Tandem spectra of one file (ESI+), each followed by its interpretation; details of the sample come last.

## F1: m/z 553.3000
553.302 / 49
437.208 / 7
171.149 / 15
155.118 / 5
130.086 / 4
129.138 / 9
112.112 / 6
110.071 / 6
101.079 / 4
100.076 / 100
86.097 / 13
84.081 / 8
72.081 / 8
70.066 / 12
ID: Small ions: 129.138 C7H17N2+, 112.112 C7H14N+, 110.071 C5H8N3+, 86.097 C5H12N+, 84.081 C5H10N+, 72.081 C4H10N+, 70.066 C4H8N+. No confident formula. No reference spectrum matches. Observed at 2.2 min.

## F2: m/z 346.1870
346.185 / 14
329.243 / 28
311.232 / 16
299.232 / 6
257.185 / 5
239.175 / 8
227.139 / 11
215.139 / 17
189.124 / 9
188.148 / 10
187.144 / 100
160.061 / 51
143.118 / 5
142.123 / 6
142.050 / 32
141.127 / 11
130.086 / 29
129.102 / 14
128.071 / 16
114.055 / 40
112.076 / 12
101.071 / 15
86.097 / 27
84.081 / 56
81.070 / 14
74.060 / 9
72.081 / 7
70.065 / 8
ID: Small ions: 142.050 C6H8NO3+, 114.055 C5H8NO2+, 101.071 C4H9N2O+, 86.097 C5H12N+, 84.081 C5H10N+, 81.070 C6H9+, 74.060 C3H8NO+, 72.081 C4H10N+, 70.065 C4H8N+. Often a marker: 86.097 (leucine or isoleucine immonium), 84.081 (lysine or pipecolate immonium); isomers are possible. No confident formula. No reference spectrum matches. Observed at 2.1 min.

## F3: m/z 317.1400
300.147 / 29
299.127 / 44 <C18H19O4+ (H2O lost)>
282.136 / 6
271.108 / 7
258.169 / 11
204.051 / 4
193.086 / 6 <C11H13O3+>
189.091 / 7 <C12H13O2+>
186.149 / 7
176.079 / 9
175.075 / 79 <C11H11O2+>
172.062 / 4
163.075 / 20 <C10H11O2+>
151.075 / 7 <C9H11O2+>
149.060 / 29 <C9H9O2+>
137.060 / 14 <C8H9O2+>
133.065 / 5 <C9H9O+>
125.060 / 5 <C7H9O2+>
124.047 / 6
123.044 / 100 <C7H7O2+>
86.097 / 8
84.081 / 7
82.065 / 4
70.065 / 8
ID: Best ion formula, uncertain: C18H21O5+. Estimated probability 0.62. Observed at 2.1 min.

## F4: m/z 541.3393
541.340 / 80 <C30H45N4O5+ precursor>
377.255 / 14 <C20H33N4O3+>
362.244 / 8 <C20H32N3O3+>
319.204 / 10
248.128 / 20 <C14H18NO3+>
206.119 / 8 <C12H16NO2+>
192.074 / 8
191.070 / 100 <C11H11O3+>
156.077 / 5 <C6H10N3O2+>
155.118 / 8 <C8H15N2O+>
151.076 / 11 <C9H11O2+>
136.076 / 11 <C8H10NO+>
129.139 / 35 <C7H17N2+>
116.071 / 10 <C5H10NO2+>
112.112 / 31 <C7H14N+>
110.072 / 10 <C5H8N3+>
98.097 / 8 <C6H12N+>
86.097 / 24 <C5H12N+>
84.081 / 22 <C5H10N+>
72.081 / 17 <C4H10N+>
70.065 / 25 <C4H8N+>
ID: C30H45N4O5+; most likely C30H44N4O5 as [M+H]+. No structure assigned. Estimated probability 0.87. Observed at 2.1 min.

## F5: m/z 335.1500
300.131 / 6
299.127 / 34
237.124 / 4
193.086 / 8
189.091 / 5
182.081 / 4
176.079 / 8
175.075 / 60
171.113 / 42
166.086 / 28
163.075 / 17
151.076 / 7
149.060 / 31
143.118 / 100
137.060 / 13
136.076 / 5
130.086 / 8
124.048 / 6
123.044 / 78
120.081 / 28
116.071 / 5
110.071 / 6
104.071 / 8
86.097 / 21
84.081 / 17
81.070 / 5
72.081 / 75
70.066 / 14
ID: Small ions: 120.081 C8H10N+, 116.071 C5H10NO2+, 104.071 C4H10NO2+, 86.097 C5H12N+, 84.081 C5H10N+, 81.070 C6H9+, 72.081 C4H10N+, 70.066 C4H8N+. Often a marker: 120.081 (phenylalanine immonium), 86.097 (leucine or isoleucine immonium), 84.081 (lysine or pipecolate immonium); isomers are possible. Ranked ion formulas (unconfirmed): C19H19N4O2+ (score 0.30, explains 92%). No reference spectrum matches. Observed at 2.1 min.

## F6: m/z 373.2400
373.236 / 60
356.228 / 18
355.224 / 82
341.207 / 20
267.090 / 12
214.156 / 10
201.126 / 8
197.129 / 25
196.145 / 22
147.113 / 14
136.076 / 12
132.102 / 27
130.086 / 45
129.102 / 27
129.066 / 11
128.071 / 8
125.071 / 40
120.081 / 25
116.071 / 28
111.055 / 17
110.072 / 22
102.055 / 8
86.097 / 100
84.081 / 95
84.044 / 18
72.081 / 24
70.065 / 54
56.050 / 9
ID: Small ions: 147.113 C6H15N2O2+, 129.066 C5H9N2O2+, 120.081 C8H10N+, 116.071 C5H10NO2+, 111.055 C5H7N2O+, 102.055 C4H8NO2+, 86.097 C5H12N+, 84.081 C5H10N+, 84.044 C4H6NO+, 72.081 C4H10N+, 70.065 C4H8N+, 56.050 C3H6N+. Often a marker: 120.081 (phenylalanine immonium), 86.097 (leucine or isoleucine immonium), 84.081 (lysine or pipecolate immonium); isomers are possible. No confident formula. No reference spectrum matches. Observed at 2.1 min.

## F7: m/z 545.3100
311.179 / 19
310.176 / 100 <C15H24N3O4+>
251.150 / 5
223.155 / 5
214.126 / 9
213.124 / 68 <C10H17N2O3+>
195.112 / 12 <C10H15N2O2+>
187.108 / 16 <C8H15N2O3+>
156.077 / 11 <C6H10N3O2+>
136.076 / 4 <C8H10NO+>
130.086 / 9 <C6H12NO2+>
129.102 / 4 <C6H13N2O+>
126.055 / 15 <C6H8NO2+>
123.055 / 25 <C6H7N2O+>
120.081 / 9 <C8H10N+>
116.071 / 27 <C5H10NO2+>
110.071 / 29 <C5H8N3+>
101.071 / 4 <C4H9N2O+>
98.060 / 10 <C5H8NO+>
86.097 / 62 <C5H12N+>
84.081 / 20 <C5H10N+>
84.045 / 10 <C4H6NO+>
74.060 / 4 <C3H8NO+>
72.081 / 31 <C4H10N+>
70.066 / 73 <C4H8N+>
ID: Best ion formula, uncertain: C27H41N6O6+. Estimated probability 0.64. Observed at 2.1 min.

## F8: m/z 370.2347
370.234 / 100 <C18H32N3O5+ precursor>
325.235 / 3
324.228 / 21 <C17H30N3O3+ (CH2O2 lost)>
282.181 / 5 <C14H24N3O3+ (C4H8O2 lost)>
254.150 / 8 <C12H20N3O3+>
236.140 / 2 <C12H18N3O2+>
156.077 / 21 <C6H10N3O2+>
120.081 / 2 <C8H10N+>
112.087 / 4 <C5H10N3+>
111.074 / 2
110.071 / 48 <C5H8N3+>
95.060 / 8 <C5H7N2+>
86.097 / 4 <C5H12N+>
84.081 / 5 <C5H10N+>
72.081 / 2 <C4H10N+>
70.065 / 4 <C4H8N+>
ID: Best ion formula, uncertain: C18H32N3O5+. Estimated probability 0.84. Observed at 2.1 min.

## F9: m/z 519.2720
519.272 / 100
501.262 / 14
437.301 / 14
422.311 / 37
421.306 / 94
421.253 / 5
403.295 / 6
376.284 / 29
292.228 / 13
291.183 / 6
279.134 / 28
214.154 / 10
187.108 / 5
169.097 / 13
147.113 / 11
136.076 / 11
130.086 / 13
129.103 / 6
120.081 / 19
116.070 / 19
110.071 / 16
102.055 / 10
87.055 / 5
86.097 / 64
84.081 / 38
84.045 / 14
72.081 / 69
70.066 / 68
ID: Mass differences fit H2O to 501.262. Small ions: 147.113 C6H15N2O2+, 136.076 C8H10NO+, 129.103 C6H13N2O+, 120.081 C8H10N+, 116.070 C5H10NO2+, 102.055 C4H8NO2+, 87.055 C3H7N2O+, 86.097 C5H12N+, 84.081 C5H10N+, 84.045 C4H6NO+, 72.081 C4H10N+, 70.066 C4H8N+. Often a marker: 120.081 (phenylalanine immonium), 86.097 (leucine or isoleucine immonium), 84.081 (lysine or pipecolate immonium); isomers are possible. No confident formula. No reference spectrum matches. Observed at 2.1 min.

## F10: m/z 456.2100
428.218 / 6 <C23H30N3O5+ (CO lost)>
326.171 / 6 <C15H24N3O5+>
316.137 / 7
315.133 / 70 <C17H19N2O4+>
280.165 / 6 <C14H22N3O3+>
269.128 / 24 <C16H17N2O2+>
254.117 / 7 <C16H16NO2+>
213.123 / 6 <C10H17N2O3+>
169.133 / 10 <C9H17N2O+>
166.086 / 5 <C9H12NO2+>
156.077 / 19 <C6H10N3O2+>
147.044 / 6 <C9H7O2+>
140.068 / 7
136.076 / 15 <C8H10NO+>
130.086 / 20 <C6H12NO2+>
129.102 / 16 <C6H13N2O+>
128.071 / 6 <C6H10NO2+>
120.081 / 31 <C8H10N+>
119.073 / 18 <C8H9N+•>
116.071 / 22 <C5H10NO2+>
113.071 / 5 <C5H9N2O+>
110.071 / 34 <C5H8N3+>
107.049 / 7 <C7H7O+>
86.097 / 81 <C5H12N+>
84.081 / 54 <C5H10N+>
84.045 / 14 <C4H6NO+>
72.081 / 47 <C4H10N+>
70.066 / 100 <C4H8N+>
ID: [M+H]+ of C24H29N3O6; a weak lead is Renieramide, CC(C)CC1NC(=O)C(N)Cc2ccc(O)c(c2)Oc2ccc(cc2)CC(C(=O)O)NC1=O or something close to it. Class: Carboxylic acids and derivatives. Estimated probability 0.51. Observed at 2.2 min.
Chance of each structure for C24H29N3O6 [M+H]+: Renieramide, CC(C)CC1NC(=O)C(N)Cc2ccc(O)c(c2)Oc2ccc(cc2)CC(C(=O)O)NC1=O, p=41%; CCC(C)C1NC(=O)C(N)Cc2ccc(O)c(c2)Oc2ccc(cc2)CC(C(=O)O)NC1=O (in silico), p=3%; none of these, p=56%

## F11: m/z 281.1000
281.099 / 100 <C10H21N2O3S2+ precursor>
263.175 / 2
263.128 / 1
262.144 / 1
236.128 / 1
229.143 / 2
220.133 / 2
193.122 / 1
180.102 / 4 <C10H14NO2+>
167.107 / 1 <C10H15O2+>
166.086 / 1 <C9H12NO2+>
152.070 / 1 <C8H10NO2+>
135.081 / 1 <C9H11O+>
130.086 / 1 <C6H12NO2+>
120.081 / 5 <C8H10N+>
116.070 / 2 <C5H10NO2+>
110.071 / 2
107.049 / 1 <C7H7O+>
100.076 / 3 <C5H10NO+>
95.086 / 1 <C7H11+>
93.070 / 1 <C7H9+>
86.097 / 3 <C5H12N+>
84.081 / 6 <C5H10N+>
81.070 / 2 <C6H9+>
74.060 / 2 <C3H8NO+>
72.081 / 1 <C4H10N+>
70.065 / 4 <C4H8N+>
56.050 / 1 <C3H6N+>
ID: Best ion formula, uncertain: C10H21N2O3S2+. The call may need more than this one scan. Estimated probability 0.65. Observed at 2.1 min.
Chance of each structure for C10H20N2O3S2 [M+H]+: H-met-met-oh, CSCCC(N)C(=O)NC(CCSC)C(=O)O, p=41%; none of these, p=59%

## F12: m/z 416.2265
416.228 / 43 <C21H30N5O4+ precursor>
381.192 / 27 <C21H25N4O3+ (H2O + NH3 lost)>
363.181 / 13 <C21H23N4O2+ (2 H2O + NH3 lost)>
345.170 / 14 <C21H21N4O+ (H9NO3 lost)>
317.175 / 16
289.179 / 10 <C18H25O3+>
255.065 / 27 <C15H11O4+>
251.103 / 10 <C12H15N2O4+>
223.108 / 59 <C11H15N2O3+>
216.123 / 19
202.107 / 100 <C9H16NO4+>
187.108 / 43 <C8H15N2O3+>
156.077 / 17 <C6H10N3O2+>
145.050 / 22 <C6H9O4+>
142.086 / 11 <C7H12NO2+>
136.076 / 36 <C8H10NO+>
130.086 / 25 <C6H12NO2+>
129.102 / 17 <C6H13N2O+>
123.117 / 34 <C9H15+>
120.081 / 19 <C8H10N+>
116.071 / 17 <C5H10NO2+>
110.072 / 22 <C5H8N3+>
87.056 / 13 <C3H7N2O+>
86.097 / 85 <C5H12N+>
84.081 / 49 <C5H10N+>
81.070 / 12 <C6H9+>
72.081 / 52 <C4H10N+>
70.065 / 47 <C4H8N+>
ID: Best ion formula, uncertain: C21H30N5O4+. This scan alone may not settle the call. Estimated probability 0.61. Observed at 2.2 min.

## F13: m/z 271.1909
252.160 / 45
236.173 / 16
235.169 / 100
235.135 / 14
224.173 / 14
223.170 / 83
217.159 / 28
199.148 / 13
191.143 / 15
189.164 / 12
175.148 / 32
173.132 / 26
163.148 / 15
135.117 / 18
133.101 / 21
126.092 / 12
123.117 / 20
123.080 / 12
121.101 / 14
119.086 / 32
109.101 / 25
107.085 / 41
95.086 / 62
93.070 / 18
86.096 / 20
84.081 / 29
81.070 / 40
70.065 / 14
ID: Mass differences fit 2 H2O to 235.169, 3 H2O to 217.159. Small ions: 163.148 C12H19+, 135.117 C10H15+, 123.117 C9H15+, 109.101 C8H13+, 107.085 C8H11+, 95.086 C7H11+, 93.070 C7H9+, 86.096 C5H12N+, 84.081 C5H10N+, 81.070 C6H9+, 70.065 C4H8N+. Often a marker: 86.096 (leucine or isoleucine immonium), 84.081 (lysine or pipecolate immonium); isomers are possible. No confident formula. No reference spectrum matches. Observed at 2.2 min.

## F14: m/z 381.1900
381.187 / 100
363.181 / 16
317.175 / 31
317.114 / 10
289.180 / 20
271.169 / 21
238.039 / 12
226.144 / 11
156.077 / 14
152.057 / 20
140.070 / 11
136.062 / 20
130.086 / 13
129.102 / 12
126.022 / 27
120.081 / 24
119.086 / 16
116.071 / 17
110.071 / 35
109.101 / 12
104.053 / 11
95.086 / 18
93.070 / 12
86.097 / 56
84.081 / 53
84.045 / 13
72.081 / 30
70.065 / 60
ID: Mass differences fit H2O to 363.181, CH2O2 + H2O to 317.175. Small ions: 120.081 C8H10N+, 119.086 C9H11+, 116.071 C5H10NO2+, 109.101 C8H13+, 95.086 C7H11+, 93.070 C7H9+, 86.097 C5H12N+, 84.081 C5H10N+, 84.045 C4H6NO+, 72.081 C4H10N+, 70.065 C4H8N+. Often a marker: 120.081 (phenylalanine immonium), 86.097 (leucine or isoleucine immonium), 84.081 (lysine or pipecolate immonium); isomers are possible. No confident formula. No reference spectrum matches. Observed at 2.2 min.

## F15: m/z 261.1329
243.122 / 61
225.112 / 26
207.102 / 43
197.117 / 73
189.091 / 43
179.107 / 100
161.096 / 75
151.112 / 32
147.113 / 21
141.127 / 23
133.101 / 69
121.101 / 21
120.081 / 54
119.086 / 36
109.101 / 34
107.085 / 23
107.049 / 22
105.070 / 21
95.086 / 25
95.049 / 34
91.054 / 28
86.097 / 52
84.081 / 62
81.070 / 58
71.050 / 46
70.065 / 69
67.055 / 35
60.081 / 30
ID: Mass differences fit H2O to 243.122, 3 H2O to 207.102, CH2O2 + H2O to 197.117, C6H12O6 to 81.070. Small ions: 120.081 C8H10N+, 109.101 C8H13+, 107.085 C8H11+, 105.070 C8H9+, 95.086 C7H11+, 86.097 C5H12N+, 84.081 C5H10N+, 81.070 C6H9+, 71.050 C4H7O+, 70.065 C4H8N+, 67.055 C5H7+, 60.081 C3H10N+. Often a marker: 120.081 (phenylalanine immonium), 86.097 (leucine or isoleucine immonium), 84.081 (lysine or pipecolate immonium); isomers are possible. No confident formula. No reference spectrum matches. Observed at 2.2 min.

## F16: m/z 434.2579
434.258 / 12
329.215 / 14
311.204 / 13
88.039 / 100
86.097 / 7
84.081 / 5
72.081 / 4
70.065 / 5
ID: Small ions: 88.039 C3H6NO2+, 86.097 C5H12N+, 84.081 C5H10N+, 70.065 C4H8N+. Ranked ion formulas (unconfirmed): C21H40NO6S+ (score 0.16, explains 93%). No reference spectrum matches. Observed at 2.1 min.

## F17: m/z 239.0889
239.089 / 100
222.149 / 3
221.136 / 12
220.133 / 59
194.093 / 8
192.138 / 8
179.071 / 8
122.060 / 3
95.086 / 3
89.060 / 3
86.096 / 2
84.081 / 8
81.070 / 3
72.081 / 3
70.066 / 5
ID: Small ions: 84.081 C5H10N+, 70.066 C4H8N+. No confident formula. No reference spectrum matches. Observed at 2.2 min.

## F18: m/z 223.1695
223.169 / 29 <C14H23O2+ precursor>
205.159 / 11 <C14H21O+ (H2O lost)>
187.148 / 7 <C14H19+ (2 H2O lost)>
178.122 / 6
177.164 / 6 <C13H21+ (CH2O2 lost)>
165.055 / 9
164.152 / 4
163.148 / 28 <C12H19+ (C2H4O2 lost)>
161.133 / 4 <C12H17+ (C2H6O2 lost)>
123.117 / 27 <C9H15+>
121.101 / 9
121.065 / 5 <C8H9O+>
119.049 / 6 <C8H7O+>
109.101 / 34 <C8H13+>
107.086 / 32 <C8H11+>
99.080 / 4 <C6H11O+>
96.089 / 7
95.086 / 100 <C7H11+>
93.070 / 13 <C7H9+>
83.086 / 4 <C6H11+>
81.070 / 51 <C6H9+>
79.054 / 5 <C6H7+>
67.055 / 11 <C5H7+>
58.066 / 6
ID: C14H23O2+; most likely C14H22O2 as [M+H]+. No structure assigned. Estimated probability 0.80. Observed at 2.2 min.

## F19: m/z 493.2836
493.282 / 100 <C28H37N4O4+ precursor>
464.252 / 14 <C27H34N3O4+ (CH3N lost)>
362.184 / 12 <C22H24N3O2+>
265.086 / 35 <C17H13O3+>
251.070 / 20 <C16H11O3+>
229.203 / 12 <C11H25N4O+>
212.176 / 8 <C11H22N3O+>
198.161 / 9 <C10H20N3O+>
185.128 / 12 <C9H17N2O2+>
157.133 / 17 <C8H17N2O+>
156.077 / 12 <C6H10N3O2+>
155.118 / 36 <C8H15N2O+>
130.086 / 7 <C6H12NO2+>
129.139 / 16 <C7H17N2+>
129.102 / 14 <C6H13N2O+>
120.081 / 11 <C8H10N+>
120.057 / 7
119.050 / 9 <C8H7O+>
116.071 / 10 <C5H10NO2+>
112.112 / 22 <C7H14N+>
110.071 / 15 <C5H8N3+>
100.076 / 13 <C5H10NO+>
98.097 / 22 <C6H12N+>
86.097 / 90 <C5H12N+>
84.081 / 29 <C5H10N+>
84.045 / 9 <C4H6NO+>
72.081 / 34 <C4H10N+>
70.065 / 39 <C4H8N+>
ID: Best ion formula, uncertain: C28H37N4O4+. Estimated probability 0.50. Observed at 2.1 min.
Chance of each structure for C28H36N4O4 [M+H]+: O=C1C2c3cc(ccc3OC2c2ccc(O)cc2)C2CC(O)=NCCCN1CCCCNCCCN2, p=21%; none of these, p=79%

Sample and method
Source: Mus musculus
Instrument: Q Exactive
Preparation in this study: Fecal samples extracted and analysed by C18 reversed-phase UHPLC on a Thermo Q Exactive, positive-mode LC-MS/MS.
This injection: material: feces; medium: regular chow diet; treatment: sleep disruption; strain: C57BL/6N; time: before sleep disruption; latitude and longitude as deposited: 42.06 N, 87.67 W; method: C18 RP UHPLC, Q Exactive, positive mode
Study: ONR MouseStudy
